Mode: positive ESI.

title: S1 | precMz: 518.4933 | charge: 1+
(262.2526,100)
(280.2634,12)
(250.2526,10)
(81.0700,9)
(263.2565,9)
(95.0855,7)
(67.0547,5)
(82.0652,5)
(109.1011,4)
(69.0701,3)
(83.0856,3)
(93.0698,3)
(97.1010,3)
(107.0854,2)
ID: A weak lead: Cer 34:2;O2, C34H65NO3, [M+H-H2O]+. Retention time: 532 s.
Peak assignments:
67.0547: C5H7+
81.0700: C6H9+
82.0652: C5H8N+
95.0855: C7H11+
109.1011: C8H13+
250.2526: C17H32N+
262.2526: C18H32N+
280.2634: C18H34NO+

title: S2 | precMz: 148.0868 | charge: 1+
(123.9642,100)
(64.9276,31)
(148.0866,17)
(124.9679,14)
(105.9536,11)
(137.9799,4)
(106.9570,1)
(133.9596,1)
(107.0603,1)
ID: Ion formula probably C8H10N3+. May be an in-source fragment. Much of the strong signal is not assigned to this ion. Retention time: 533 s.

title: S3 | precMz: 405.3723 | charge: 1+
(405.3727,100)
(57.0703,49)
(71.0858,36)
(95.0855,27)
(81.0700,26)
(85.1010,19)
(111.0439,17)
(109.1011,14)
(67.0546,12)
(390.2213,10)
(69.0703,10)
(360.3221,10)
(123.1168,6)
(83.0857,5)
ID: Ion formula probably C27H49O2+. Retention time: 537 s.
Peak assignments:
57.0703: C4H9+
67.0546: C5H7+
69.0703: C5H9+
71.0858: C5H11+
81.0700: C6H9+
83.0857: C6H11+
85.1010: C6H13+
95.0855: C7H11+
109.1011: C8H13+
111.0439: C6H7O2+
123.1168: C9H15+
405.3727: precursor

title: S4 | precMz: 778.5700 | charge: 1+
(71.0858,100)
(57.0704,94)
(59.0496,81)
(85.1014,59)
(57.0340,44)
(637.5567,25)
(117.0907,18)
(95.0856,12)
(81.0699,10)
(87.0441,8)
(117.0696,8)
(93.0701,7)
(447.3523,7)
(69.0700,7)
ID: Fragments with one fitting formula: 117.0907 C6H13O2+, 117.0696 C9H9+, 95.0856 C7H11+, 93.0701 C7H9+, 87.0441 C4H7O2+, 85.1014 C6H13+, 81.0699 C6H9+, 71.0858 C5H11+, 69.0700 C5H9+, 59.0496 C3H7O+, 57.0704 C4H9+, 57.0340 C3H5O+. Formula: undetermined. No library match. Retention time: 540 s.

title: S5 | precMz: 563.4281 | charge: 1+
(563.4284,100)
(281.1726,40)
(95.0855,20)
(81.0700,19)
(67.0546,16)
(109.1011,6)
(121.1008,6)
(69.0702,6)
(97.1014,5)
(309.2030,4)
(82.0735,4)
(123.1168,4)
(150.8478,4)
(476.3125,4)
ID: Fragments with one fitting formula: 123.1168 C9H15+, 121.1008 C9H13+, 109.1011 C8H13+, 97.1014 C7H13+, 95.0855 C7H11+, 81.0700 C6H9+, 69.0702 C5H9+, 67.0546 C5H7+. Formula candidates: C32H60NaO6+ 0.17. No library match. Retention time: 541 s.

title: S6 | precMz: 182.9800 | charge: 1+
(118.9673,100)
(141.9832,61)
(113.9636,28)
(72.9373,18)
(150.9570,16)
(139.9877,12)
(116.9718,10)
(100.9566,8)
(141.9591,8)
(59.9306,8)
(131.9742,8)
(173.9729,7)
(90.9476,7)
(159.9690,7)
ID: Likely inorganic or metal-containing ion. Retention time: 546 s.

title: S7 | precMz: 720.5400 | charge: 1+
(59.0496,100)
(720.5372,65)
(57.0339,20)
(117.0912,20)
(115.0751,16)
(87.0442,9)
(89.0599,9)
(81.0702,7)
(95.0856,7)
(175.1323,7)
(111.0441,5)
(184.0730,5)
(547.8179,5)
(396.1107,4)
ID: A weak lead: HexCer 34:2;O2, C40H75NO8, [M+Na]+. Another ion of the same compound would help confirm this. Retention time: 557 s.
Peak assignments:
57.0339: C3H5O+
59.0496: C3H7O+
81.0702: C6H9+
87.0442: C4H7O2+
95.0856: C7H11+
111.0441: C6H7O2+
115.0751: C6H11O2+
117.0912: C6H13O2+
175.1323: C9H19O3+
720.5372: precursor

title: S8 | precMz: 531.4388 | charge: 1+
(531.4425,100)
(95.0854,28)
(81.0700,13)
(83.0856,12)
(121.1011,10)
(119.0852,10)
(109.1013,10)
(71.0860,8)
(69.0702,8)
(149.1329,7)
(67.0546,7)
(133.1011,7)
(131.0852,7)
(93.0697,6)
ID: Ion formula probably C34H59O4+. A better scan would help confirm this. Retention time: 557 s.
Peak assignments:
67.0546: C5H7+
69.0702: C5H9+
71.0860: C5H11+
81.0700: C6H9+
83.0856: C6H11+
93.0697: C7H9+
95.0854: C7H11+
109.1013: C8H13+
119.0852: C9H11+
121.1011: C9H13+
131.0852: C10H11+
133.1011: C10H13+
149.1329: C11H17+
531.4425: precursor

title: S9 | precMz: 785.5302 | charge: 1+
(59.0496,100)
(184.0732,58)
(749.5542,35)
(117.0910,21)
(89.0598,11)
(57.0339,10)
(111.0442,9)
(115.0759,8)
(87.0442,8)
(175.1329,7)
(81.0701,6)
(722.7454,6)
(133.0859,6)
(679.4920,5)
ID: Neutral losses: HCl to 749.5542. Fragments with one fitting formula: 133.0859 C6H13O3+, 117.0910 C6H13O2+, 115.0759 C6H11O2+, 111.0442 C6H7O2+, 89.0598 C4H9O2+, 87.0442 C4H7O2+, 81.0701 C6H9+, 59.0496 C3H7O+, 57.0339 C3H5O+. Formula: undetermined. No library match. Retention time: 569 s.

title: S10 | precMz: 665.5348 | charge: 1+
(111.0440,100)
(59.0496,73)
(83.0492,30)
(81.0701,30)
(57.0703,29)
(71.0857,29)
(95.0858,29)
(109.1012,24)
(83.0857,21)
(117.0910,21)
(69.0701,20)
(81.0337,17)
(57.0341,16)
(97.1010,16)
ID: Formula candidates: C40H73O7+ 0.90. Top candidate: [M+H]+ of C40H72O7. Under C40H73O7+: assigned ions: 117.0910 C6H13O2+, 111.0440 C6H7O2+, 109.1012 C8H13+, 97.1010 C7H13+, 95.0858 C7H11+, 83.0857 C6H11+, 83.0492 C5H7O+, 81.0701 C6H9+, 81.0337 C5H5O+, 71.0857 C5H11+, 69.0701 C5H9+, 59.0496 C3H7O+, 57.0703 C4H9+, 57.0341 C3H5O+. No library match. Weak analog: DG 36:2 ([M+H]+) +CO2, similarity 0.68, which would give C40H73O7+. Retention time: 569 s.

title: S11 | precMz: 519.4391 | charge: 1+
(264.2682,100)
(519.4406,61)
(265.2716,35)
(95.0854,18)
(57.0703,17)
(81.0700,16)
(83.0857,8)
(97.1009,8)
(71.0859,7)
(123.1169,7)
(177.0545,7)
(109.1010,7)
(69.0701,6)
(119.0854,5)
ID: Fragments with one fitting formula: 123.1169 C9H15+, 119.0854 C9H11+, 109.1010 C8H13+, 97.1009 C7H13+, 95.0854 C7H11+, 83.0857 C6H11+, 81.0700 C6H9+, 71.0859 C5H11+, 69.0701 C5H9+, 57.0703 C4H9+. Formula: undetermined. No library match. Retention time: 570 s.

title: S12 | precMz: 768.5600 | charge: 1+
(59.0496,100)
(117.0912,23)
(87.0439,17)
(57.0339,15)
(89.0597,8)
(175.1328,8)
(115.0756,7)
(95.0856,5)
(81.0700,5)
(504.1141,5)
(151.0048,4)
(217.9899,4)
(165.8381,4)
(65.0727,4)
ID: Fragments with one fitting formula: 117.0912 C6H13O2+, 115.0756 C6H11O2+, 95.0856 C7H11+, 89.0597 C4H9O2+, 87.0439 C4H7O2+, 81.0700 C6H9+, 59.0496 C3H7O+, 57.0339 C3H5O+. Formula: undetermined. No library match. Retention time: 571 s.

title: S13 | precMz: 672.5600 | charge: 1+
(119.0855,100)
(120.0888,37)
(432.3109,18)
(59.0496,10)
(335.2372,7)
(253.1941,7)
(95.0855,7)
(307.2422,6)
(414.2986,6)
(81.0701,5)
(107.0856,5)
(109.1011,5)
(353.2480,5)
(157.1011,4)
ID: Fragments with one fitting formula: 119.0855 C9H11+, 107.0856 C8H11+, 95.0855 C7H11+, 81.0701 C6H9+, 59.0496 C3H7O+. Formula: undetermined. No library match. Retention time: 573 s.

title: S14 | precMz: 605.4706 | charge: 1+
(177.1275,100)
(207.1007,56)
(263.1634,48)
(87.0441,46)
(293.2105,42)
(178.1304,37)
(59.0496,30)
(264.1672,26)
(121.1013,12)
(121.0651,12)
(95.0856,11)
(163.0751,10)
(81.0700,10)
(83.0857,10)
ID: Fragments with one fitting formula: 121.1013 C9H13+, 121.0651 C8H9O+, 95.0856 C7H11+, 87.0441 C4H7O2+, 83.0857 C6H11+, 81.0700 C6H9+, 59.0496 C3H7O+. Formula: undetermined. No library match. Retention time: 574 s.

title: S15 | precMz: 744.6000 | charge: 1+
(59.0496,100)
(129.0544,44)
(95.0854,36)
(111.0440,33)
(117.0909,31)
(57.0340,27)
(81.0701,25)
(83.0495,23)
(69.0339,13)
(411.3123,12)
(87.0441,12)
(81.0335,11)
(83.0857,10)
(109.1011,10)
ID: Fragments with one fitting formula: 129.0544 C6H9O3+, 117.0909 C6H13O2+, 111.0440 C6H7O2+, 109.1011 C8H13+, 95.0854 C7H11+, 87.0441 C4H7O2+, 83.0857 C6H11+, 83.0495 C5H7O+, 81.0701 C6H9+, 81.0335 C5H5O+, 69.0339 C4H5O+, 59.0496 C3H7O+, 57.0340 C3H5O+. Formula candidates: C41H83N3O6P+ 0.46; C42H82NO9+ 0.14. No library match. Retention time: 577 s.

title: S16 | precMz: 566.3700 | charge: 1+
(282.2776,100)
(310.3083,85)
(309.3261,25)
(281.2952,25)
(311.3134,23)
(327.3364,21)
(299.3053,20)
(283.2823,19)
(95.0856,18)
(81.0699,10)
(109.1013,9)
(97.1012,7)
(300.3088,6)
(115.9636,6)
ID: Fragments with one fitting formula: 109.1013 C8H13+, 97.1012 C7H13+, 95.0856 C7H11+, 81.0699 C6H9+. Formula: undetermined. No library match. Retention time: 579 s.

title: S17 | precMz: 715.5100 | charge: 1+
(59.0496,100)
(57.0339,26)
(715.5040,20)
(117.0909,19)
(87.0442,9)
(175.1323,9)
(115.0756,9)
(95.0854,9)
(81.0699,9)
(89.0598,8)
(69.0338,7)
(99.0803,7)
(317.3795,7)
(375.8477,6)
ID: Fragments with one fitting formula: 117.0909 C6H13O2+, 115.0756 C6H11O2+, 99.0803 C6H11O+, 95.0854 C7H11+, 89.0598 C4H9O2+, 87.0442 C4H7O2+, 81.0699 C6H9+, 69.0338 C4H5O+, 59.0496 C3H7O+, 57.0339 C3H5O+. Formula candidates: C41H72NaO8+ 0.14. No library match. Retention time: 583 s.

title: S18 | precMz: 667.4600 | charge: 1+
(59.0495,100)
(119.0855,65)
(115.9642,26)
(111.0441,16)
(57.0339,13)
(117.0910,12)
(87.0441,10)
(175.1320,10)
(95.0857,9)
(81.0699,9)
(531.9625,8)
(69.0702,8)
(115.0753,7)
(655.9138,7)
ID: Fragments with one fitting formula: 119.0855 C9H11+, 117.0910 C6H13O2+, 115.0753 C6H11O2+, 111.0441 C6H7O2+, 95.0857 C7H11+, 87.0441 C4H7O2+, 81.0699 C6H9+, 69.0702 C5H9+, 59.0495 C3H7O+, 57.0339 C3H5O+. Formula: undetermined. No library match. Retention time: 583 s.

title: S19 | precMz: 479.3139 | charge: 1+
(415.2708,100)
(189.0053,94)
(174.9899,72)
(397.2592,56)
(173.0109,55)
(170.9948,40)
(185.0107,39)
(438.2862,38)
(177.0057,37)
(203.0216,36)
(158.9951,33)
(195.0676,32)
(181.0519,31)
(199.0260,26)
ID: Formula: undetermined. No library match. Retention time: 584 s.

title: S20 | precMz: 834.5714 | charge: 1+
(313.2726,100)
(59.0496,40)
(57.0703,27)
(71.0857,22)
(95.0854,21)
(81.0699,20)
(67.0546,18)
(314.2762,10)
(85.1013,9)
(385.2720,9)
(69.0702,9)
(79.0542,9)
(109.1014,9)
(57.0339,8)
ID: Fragments with one fitting formula: 109.1014 C8H13+, 95.0854 C7H11+, 85.1013 C6H13+, 81.0699 C6H9+, 79.0542 C6H7+, 71.0857 C5H11+, 69.0702 C5H9+, 67.0546 C5H7+, 59.0496 C3H7O+, 57.0703 C4H9+, 57.0339 C3H5O+. Formula: undetermined. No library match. Retention time: 586 s.

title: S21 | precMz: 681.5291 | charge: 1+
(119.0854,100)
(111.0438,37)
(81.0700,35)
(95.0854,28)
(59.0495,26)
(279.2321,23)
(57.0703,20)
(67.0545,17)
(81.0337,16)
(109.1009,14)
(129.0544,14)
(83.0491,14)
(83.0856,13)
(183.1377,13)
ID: Formula candidates: C40H73O8+ 0.89. Top candidate: [M+H]+ of C40H72O8. Under C40H73O8+: fragments: 279.2321 C18H31O2+, 183.1377 C11H19O2+, 129.0544 C6H9O3+, 119.0854 C9H11+, 111.0438 C6H7O2+, 109.1009 C8H13+, 95.0854 C7H11+, 83.0856 C6H11+, 83.0491 C5H7O+, 81.0700 C6H9+, 81.0337 C5H5O+, 67.0545 C5H7+, 59.0495 C3H7O+, 57.0703 C4H9+. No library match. Retention time: 587 s.

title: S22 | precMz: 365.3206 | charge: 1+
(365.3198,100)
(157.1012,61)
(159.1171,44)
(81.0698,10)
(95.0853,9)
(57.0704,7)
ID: Formula candidates: C27H41+ 0.78. Under C27H41+: peaks explained: 159.1171 C12H15+, 157.1012 C12H13+, 95.0853 C7H11+, 81.0698 C6H9+, 57.0704 C4H9+. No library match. Retention time: 587 s.

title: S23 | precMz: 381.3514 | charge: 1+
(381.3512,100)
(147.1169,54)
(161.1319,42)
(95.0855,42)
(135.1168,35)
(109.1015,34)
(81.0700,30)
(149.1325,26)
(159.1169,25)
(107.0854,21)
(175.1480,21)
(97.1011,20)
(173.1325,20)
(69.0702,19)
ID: Ion C28H45+, likely [M+H-H2O]+ of C28H46O; structure open. Likely class: Steroids and steroid derivatives. Retention time: 589 s.
Peak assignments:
69.0702: C5H9+
81.0700: C6H9+
95.0855: C7H11+
97.1011: C7H13+
107.0854: C8H11+
109.1015: C8H13+
135.1168: C10H15+
147.1169: C11H15+
149.1325: C11H17+
159.1169: C12H15+
161.1319: C12H17+
173.1325: C13H17+
175.1480: C13H19+
381.3512: precursor
Possible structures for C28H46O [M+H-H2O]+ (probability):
24-Methylenecholesterol, C=C(CCC(C)C1CCC2C3CC=C4CC(O)CCC4(C)C3CCC12C)C(C)C: 12%
other: 88%

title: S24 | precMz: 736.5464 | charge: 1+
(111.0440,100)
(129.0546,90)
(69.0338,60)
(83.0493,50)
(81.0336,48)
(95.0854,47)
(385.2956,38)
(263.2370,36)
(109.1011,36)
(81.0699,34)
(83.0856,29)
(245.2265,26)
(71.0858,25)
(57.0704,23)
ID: Formula candidates: C39H79NO9P+ 0.53; C41H74N3O8+ 0.12. Top candidate: [M+H]+ of C39H78NO9P. Under C39H79NO9P+: fragment formulas: 385.2956 C22H41O5+, 263.2370 C18H31O+, 245.2265 C18H29+, 129.0546 C6H9O3+, 111.0440 C6H7O2+, 109.1011 C8H13+, 95.0854 C7H11+, 83.0856 C6H11+, 83.0493 C5H7O+, 81.0699 C6H9+, 81.0336 C5H5O+, 71.0858 C5H11+, 69.0338 C4H5O+, 57.0704 C4H9+. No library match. Retention time: 593 s.

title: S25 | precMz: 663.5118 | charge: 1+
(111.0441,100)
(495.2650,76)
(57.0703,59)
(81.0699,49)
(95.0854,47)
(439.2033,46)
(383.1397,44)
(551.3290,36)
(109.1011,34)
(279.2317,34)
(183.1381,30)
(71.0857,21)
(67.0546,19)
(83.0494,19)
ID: Fragments with one fitting formula: 111.0441 C6H7O2+, 109.1011 C8H13+, 95.0854 C7H11+, 83.0494 C5H7O+, 81.0699 C6H9+, 71.0857 C5H11+, 67.0546 C5H7+, 57.0703 C4H9+. Formula: undetermined. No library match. Retention time: 593 s.

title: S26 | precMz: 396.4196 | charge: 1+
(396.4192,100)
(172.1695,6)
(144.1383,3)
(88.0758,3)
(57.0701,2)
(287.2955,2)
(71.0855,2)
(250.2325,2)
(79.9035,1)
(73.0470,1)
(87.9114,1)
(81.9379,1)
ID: Ion C26H54NO+, likely [M+H]+ of C26H53NO; structure open. Retention time: 595 s.
Peak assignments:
57.0701: C4H9+
71.0855: C5H11+
88.0758: C4H10NO+
144.1383: C8H18NO+
172.1695: C10H22NO+
396.4192: precursor
Possible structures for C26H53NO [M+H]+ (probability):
N-hexadecyldecanamide, CCCCCCCCCCCCCCCCNC(=O)CCCCCCCCC: 43%
N-octadecyloctanamide, CCCCCCCCCCCCCCCCCCNC(=O)CCCCCCC: 34%
other: 23%

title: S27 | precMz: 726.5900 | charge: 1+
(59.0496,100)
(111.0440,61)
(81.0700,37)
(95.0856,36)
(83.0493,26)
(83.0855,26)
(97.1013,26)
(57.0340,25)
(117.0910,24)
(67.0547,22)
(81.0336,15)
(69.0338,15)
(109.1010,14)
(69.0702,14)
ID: Fragments with one fitting formula: 117.0910 C6H13O2+, 111.0440 C6H7O2+, 109.1010 C8H13+, 97.1013 C7H13+, 95.0856 C7H11+, 83.0855 C6H11+, 83.0493 C5H7O+, 81.0700 C6H9+, 81.0336 C5H5O+, 69.0702 C5H9+, 69.0338 C4H5O+, 67.0547 C5H7+, 59.0496 C3H7O+, 57.0340 C3H5O+. Formula: undetermined. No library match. Retention time: 601 s.

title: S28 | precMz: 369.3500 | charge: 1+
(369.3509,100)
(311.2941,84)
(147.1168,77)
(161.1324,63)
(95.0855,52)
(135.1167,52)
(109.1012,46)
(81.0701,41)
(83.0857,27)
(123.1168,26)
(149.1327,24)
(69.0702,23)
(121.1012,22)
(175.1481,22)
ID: Ion formula C27H45+; adduct and structure open. Retention time: 602 s.
Peak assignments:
69.0702: C5H9+
81.0701: C6H9+
83.0857: C6H11+
95.0855: C7H11+
109.1012: C8H13+
121.1012: C9H13+
123.1168: C9H15+
135.1167: C10H15+
147.1168: C11H15+
149.1327: C11H17+
161.1324: C12H17+
175.1481: C13H19+
369.3509: precursor

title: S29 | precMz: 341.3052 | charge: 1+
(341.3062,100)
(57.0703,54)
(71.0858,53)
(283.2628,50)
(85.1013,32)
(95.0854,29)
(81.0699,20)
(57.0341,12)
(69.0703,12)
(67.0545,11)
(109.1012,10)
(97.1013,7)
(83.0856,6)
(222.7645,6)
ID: Probably MG 18:0, C21H42O4, as [M+H-H2O]+. Retention time: 603 s.
Peak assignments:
57.0341: C3H5O+
57.0703: C4H9+
67.0545: C5H7+
69.0703: C5H9+
71.0858: C5H11+
81.0699: C6H9+
83.0856: C6H11+
85.1013: C6H13+
95.0854: C7H11+
97.1013: C7H13+
109.1012: C8H13+
283.2628: C18H35O2+
341.3062: precursor

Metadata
Sample origin: Mus musculus
Instrument: Q Exactive
Preparation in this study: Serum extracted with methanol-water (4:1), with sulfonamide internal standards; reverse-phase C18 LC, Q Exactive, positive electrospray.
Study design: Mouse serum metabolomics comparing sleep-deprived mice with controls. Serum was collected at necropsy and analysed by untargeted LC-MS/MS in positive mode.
Strain: C57BL/6N
Treatment: sleep deprivation
Method: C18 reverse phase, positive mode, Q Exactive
Extract: methanol-water (4:1)
Material: serum
Title: ONR Primary - plasma
Keywords: sleep, GNPS, plasma, metabolomics
